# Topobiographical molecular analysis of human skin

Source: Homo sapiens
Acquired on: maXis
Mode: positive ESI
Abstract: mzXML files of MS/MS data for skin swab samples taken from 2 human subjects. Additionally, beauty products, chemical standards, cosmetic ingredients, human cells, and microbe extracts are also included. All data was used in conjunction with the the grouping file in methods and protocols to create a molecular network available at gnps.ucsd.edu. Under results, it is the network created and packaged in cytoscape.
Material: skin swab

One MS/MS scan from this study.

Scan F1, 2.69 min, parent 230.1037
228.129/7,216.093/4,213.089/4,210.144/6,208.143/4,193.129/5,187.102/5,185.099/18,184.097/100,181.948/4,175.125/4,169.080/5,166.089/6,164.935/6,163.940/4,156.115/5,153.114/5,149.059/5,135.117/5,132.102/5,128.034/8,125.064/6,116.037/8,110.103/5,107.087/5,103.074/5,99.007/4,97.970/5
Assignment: Ion formula probably C10H16NO5+.
Assigned peaks: 184.097 = C9H14NO3+ (loss of CH2O2) | 149.059 = C9H9O2+ (loss of CH7NO3) | 132.102 = C6H14NO2+ (loss of C4H2O3) | 128.034 = C5H6NO3+ | 103.074 = C5H11O2+ | 99.007 = C4H3O3+
